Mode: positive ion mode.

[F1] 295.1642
{"ions": [[56.0511,5],[57.0366,3],[70.0686,3],[74.0623,15],[77.0405,13],[84.0458,6],[103.0564,25],[120.0805,100,"C8H10N+ (C7H13NO4 lost)"],[130.0874,23,"C6H12NO2+ (C9H11NO2 lost)"],[136.0795,7],[148.0967,42,"C6H14NO3+ (C9H9NO lost)"],[158.0805,8,"C7H12NO3+ (C8H11NO lost)"],[159.1067,4],[176.1132,4],[190.9974,6],[221.0637,6],[295.1685,21,"precursor"]]}
-> Ion C15H23N2O4+, likely [M+H]+ of C15H22N2O4; structure open. RT 9.4 min.
Structure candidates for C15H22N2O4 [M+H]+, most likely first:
CC(C)C(NC(=O)C(O)C(N)Cc1ccccc1)C(=O)O, p=0.17
none of these, p=0.83

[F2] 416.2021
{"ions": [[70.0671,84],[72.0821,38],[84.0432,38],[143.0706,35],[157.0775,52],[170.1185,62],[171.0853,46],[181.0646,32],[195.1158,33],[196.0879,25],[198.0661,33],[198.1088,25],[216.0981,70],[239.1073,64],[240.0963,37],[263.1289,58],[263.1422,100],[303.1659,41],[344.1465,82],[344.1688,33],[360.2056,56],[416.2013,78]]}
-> By mass alone: 170.1185 C9H16NO2+. Formula: undetermined. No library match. RT 9.4 min.

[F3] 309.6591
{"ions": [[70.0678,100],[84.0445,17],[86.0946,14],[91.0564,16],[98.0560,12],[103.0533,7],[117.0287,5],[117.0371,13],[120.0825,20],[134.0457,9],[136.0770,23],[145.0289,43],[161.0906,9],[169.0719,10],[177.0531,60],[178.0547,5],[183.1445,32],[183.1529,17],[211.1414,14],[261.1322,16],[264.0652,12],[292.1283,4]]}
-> By mass alone: 84.0445 C4H6NO+. Possible markers: 84.0445 (glutamate or glutamine fragment). Formula: undetermined. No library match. RT 9.4 min.

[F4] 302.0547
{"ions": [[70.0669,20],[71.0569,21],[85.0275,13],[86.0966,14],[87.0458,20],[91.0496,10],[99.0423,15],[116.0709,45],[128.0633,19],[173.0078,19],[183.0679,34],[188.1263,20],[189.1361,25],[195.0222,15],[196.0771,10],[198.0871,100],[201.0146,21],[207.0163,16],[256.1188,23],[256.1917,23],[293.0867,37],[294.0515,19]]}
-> By mass alone: 116.0709 C5H10NO2+, 86.0966 C5H12N+. Formula: undetermined. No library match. RT 9.5 min.

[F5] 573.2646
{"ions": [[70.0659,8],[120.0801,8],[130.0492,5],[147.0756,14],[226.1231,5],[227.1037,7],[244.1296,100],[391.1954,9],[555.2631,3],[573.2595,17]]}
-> By mass alone: 147.0756 C5H11N2O3+, 70.0659 C4H8N+. Formula: undetermined. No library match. RT 9.5 min.

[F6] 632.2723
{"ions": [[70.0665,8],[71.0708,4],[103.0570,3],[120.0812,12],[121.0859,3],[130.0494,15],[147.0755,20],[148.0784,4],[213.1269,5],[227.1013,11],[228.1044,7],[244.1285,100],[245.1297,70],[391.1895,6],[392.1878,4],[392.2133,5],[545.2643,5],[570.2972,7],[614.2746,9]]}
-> By mass alone: 147.0755 C5H11N2O3+, 120.0812 C8H10N+. Formula: undetermined. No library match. RT 9.5 min.

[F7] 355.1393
{"ions": [[73.0480,8],[127.0507,8,"C5H7N2O2+"],[131.0032,6],[154.0647,36,"C11H8N+"],[181.0731,100,"C7H9N4O2+ (C11H10O2 lost)"],[191.0333,7,"C10H7O4+ (C8H12N4 lost)"],[199.0742,7],[209.0685,30],[211.1391,18],[212.1219,16],[222.9320,6],[226.0944,8],[227.0911,18,"C9H13N3O4+•"],[249.1092,7],[250.9569,8],[266.9943,16],[309.1691,9],[309.1790,12],[311.1051,9,"C17H15N2O4+ (CH4N2 lost)"],[319.1667,33],[337.1492,7],[338.1189,7]]}
-> Ion C18H19N4O4+, likely [M+H]+ of C18H18N4O4; structure open. RT 9.5 min.
Structure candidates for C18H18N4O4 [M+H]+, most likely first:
Cn1cc2nc3ccccc3c-2cc1C(=O)NC(CCC(N)=O)C(=O)O (in silico), p=0.09
NC(=O)CCC(NC(=O)c1cccc(N=Nc2ccccc2)c1)C(=O)O (in silico), p=0.03
NC(=O)CCC(NC(=O)c1cccc2c1Nc1ccccc1N2)C(=O)O (in silico), p=0.03
none of these, p=0.85

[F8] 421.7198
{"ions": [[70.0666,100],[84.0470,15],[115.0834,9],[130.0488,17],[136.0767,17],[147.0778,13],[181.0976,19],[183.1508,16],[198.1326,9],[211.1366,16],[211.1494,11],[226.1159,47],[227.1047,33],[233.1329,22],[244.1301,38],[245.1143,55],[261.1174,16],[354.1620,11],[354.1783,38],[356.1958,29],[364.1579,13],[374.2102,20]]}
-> By mass alone: 136.0767 C8H10NO+. Possible markers: 136.0767 (tyrosine immonium). Formula: undetermined. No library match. RT 9.5 min.

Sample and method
Source given for the study: vinegar
Acquired on: Agilent 5977B,  TripleTOF5600
Material: commercial vinegar
Title: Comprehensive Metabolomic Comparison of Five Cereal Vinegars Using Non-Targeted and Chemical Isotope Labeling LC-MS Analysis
